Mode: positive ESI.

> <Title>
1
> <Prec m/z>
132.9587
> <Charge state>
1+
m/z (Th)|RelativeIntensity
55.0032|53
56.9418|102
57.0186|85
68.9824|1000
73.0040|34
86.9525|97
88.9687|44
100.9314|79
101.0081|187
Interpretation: Reads as inorganic or metal-containing ion. Confidence 0.80. Observed at 460 s.

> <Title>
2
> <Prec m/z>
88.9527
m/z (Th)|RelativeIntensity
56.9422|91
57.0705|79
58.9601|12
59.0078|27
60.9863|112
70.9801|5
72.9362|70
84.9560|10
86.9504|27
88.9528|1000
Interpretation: Reads as inorganic or metal-containing ion. Confidence 0.80. Observed at 463 s.

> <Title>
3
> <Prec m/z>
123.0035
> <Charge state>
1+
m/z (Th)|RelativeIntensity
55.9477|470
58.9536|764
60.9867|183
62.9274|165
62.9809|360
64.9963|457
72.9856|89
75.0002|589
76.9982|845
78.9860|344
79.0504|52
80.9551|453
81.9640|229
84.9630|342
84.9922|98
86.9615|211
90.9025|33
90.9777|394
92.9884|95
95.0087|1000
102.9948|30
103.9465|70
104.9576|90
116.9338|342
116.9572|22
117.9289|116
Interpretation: Losses from the precursor: CO to 95.0087, CH4O to 90.9777, CH2O2 to 76.9982, CH4S to 75.0002. Formula: undetermined. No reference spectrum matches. Observed at 465 s.

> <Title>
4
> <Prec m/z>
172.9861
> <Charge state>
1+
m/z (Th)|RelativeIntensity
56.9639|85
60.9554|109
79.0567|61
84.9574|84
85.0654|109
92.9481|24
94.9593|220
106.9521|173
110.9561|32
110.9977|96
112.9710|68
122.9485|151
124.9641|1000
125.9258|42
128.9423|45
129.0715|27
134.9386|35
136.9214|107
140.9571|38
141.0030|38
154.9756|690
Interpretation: Losses from the precursor: H2O to 154.9756. Ranked ion formulas (unconfirmed): C4H6KO5+, score 0.17. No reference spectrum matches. Observed at 466 s.

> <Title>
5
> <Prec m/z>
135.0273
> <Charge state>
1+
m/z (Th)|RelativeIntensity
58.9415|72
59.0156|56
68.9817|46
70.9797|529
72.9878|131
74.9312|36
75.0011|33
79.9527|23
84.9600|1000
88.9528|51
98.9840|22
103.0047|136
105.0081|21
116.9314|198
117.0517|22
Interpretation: Reads as inorganic or metal-containing ion. Confidence 0.80. Observed at 474 s.

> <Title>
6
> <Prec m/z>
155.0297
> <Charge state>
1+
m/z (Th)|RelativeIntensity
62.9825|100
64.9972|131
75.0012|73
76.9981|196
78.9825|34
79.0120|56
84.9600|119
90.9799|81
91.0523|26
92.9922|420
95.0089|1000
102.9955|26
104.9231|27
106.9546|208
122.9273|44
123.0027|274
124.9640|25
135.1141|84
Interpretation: Losses from the precursor: CH4O to 123.0027, C2H4O2 to 95.0089. Formula: undetermined. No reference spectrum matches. Observed at 478 s.

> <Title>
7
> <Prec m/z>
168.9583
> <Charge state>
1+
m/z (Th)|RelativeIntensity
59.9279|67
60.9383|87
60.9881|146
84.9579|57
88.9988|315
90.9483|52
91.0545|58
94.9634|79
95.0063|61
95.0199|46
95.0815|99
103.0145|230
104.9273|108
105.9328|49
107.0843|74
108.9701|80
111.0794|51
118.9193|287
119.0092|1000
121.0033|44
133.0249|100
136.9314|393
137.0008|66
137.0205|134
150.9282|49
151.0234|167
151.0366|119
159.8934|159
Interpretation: Reads as inorganic or metal-containing ion. A better scan would help confirm this. Confidence 0.76. Observed at 486 s.

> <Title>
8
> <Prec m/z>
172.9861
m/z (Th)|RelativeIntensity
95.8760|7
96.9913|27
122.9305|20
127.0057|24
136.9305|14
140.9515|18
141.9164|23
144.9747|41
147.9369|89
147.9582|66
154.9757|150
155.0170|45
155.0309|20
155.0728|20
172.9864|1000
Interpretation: Reads as inorganic or metal-containing ion. A better scan would help confirm this. Confidence 0.70. Observed at 499 s.

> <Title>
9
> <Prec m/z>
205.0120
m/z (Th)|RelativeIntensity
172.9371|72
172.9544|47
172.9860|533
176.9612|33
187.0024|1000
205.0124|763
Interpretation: Losses from the precursor: CH4O to 172.9860. Ion formula probably C3H10O8P+. Another ion of the same compound would help confirm this. Observed at 500 s.

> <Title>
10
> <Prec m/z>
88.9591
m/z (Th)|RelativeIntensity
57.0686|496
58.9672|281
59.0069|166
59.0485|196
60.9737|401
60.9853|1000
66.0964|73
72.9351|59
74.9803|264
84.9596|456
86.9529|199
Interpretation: Reads as inorganic or metal-containing ion. Confidence 0.80. Observed at 502 s.

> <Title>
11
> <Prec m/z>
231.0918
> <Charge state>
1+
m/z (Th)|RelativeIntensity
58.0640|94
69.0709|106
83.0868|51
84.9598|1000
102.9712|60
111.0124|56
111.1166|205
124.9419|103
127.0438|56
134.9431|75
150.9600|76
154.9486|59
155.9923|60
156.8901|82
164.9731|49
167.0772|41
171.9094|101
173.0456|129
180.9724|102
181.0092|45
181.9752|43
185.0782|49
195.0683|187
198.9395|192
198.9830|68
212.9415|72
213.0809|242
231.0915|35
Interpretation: Losses from the precursor: H2O to 213.0809. Formula: undetermined. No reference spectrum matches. Observed at 509 s.

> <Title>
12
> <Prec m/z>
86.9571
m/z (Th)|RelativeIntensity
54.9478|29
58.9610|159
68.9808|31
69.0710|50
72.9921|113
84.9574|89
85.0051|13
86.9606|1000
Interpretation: Reads as inorganic or metal-containing ion. A better scan would help confirm this. Confidence 0.75. Observed at 518 s.

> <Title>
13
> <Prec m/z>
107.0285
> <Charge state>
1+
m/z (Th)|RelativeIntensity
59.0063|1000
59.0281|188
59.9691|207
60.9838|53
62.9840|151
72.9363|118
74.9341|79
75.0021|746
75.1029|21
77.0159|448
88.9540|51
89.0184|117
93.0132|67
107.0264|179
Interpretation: Losses from the precursor: H2O to 89.0184, CH4O to 75.0021. Formula: undetermined. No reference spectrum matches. Observed at 519 s.

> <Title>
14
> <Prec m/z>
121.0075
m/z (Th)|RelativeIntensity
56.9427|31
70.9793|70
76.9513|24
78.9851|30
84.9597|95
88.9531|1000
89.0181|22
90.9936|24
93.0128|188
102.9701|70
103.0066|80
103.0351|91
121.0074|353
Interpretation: Reads as inorganic or metal-containing ion. Confidence 0.80. Observed at 528 s.

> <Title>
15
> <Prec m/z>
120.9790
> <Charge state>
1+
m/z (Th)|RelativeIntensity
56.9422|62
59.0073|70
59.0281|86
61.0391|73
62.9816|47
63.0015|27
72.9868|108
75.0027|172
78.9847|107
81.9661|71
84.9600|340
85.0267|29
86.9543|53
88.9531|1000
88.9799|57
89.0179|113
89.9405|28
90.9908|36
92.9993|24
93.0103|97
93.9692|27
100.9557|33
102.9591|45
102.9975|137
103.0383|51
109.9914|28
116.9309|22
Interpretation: Losses from the precursor: CH4O to 88.9531. Formula: undetermined. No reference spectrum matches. Observed at 536 s.

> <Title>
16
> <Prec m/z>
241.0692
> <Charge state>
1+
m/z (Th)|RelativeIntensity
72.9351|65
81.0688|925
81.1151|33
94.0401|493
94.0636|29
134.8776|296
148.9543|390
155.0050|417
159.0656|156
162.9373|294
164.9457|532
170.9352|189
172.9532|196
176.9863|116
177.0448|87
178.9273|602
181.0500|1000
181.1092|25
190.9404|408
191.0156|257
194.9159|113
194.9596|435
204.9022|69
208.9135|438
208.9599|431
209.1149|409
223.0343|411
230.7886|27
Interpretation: Fragments: 181.0500 C9H9O4+, 159.0656 C7H11O4+. Ion formula probably C9H14NaO6+. Some main peaks are unassigned, so the spectrum may be mixed. Observed at 540 s.

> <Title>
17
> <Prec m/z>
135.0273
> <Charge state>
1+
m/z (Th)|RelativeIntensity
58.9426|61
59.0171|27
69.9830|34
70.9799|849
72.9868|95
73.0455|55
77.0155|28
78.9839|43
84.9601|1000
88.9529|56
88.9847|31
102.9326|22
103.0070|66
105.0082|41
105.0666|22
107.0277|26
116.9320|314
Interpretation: Reads as inorganic or metal-containing ion. Confidence 0.80. Observed at 544 s.

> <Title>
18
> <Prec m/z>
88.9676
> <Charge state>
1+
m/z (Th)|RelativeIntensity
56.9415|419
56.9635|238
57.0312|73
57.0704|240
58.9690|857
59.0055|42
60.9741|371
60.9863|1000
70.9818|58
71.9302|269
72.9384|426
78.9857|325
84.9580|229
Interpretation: Reads as inorganic or metal-containing ion. Confidence 0.80. Observed at 546 s.

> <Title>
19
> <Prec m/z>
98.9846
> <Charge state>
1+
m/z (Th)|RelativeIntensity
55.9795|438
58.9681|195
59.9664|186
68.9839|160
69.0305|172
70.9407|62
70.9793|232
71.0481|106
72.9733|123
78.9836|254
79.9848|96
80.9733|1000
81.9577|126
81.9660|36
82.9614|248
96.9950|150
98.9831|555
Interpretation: Reads as inorganic or metal-containing ion. A better scan would help confirm this. Confidence 0.76. Observed at 551 s.

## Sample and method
Mass spectrometer: 6545 Q-TOF LC/MS
Run type: blank
Dataset: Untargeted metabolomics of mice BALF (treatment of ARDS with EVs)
Keywords: BALF, Mouse, ARDS, Lung inflammation, Extracellular vesicles
Accession: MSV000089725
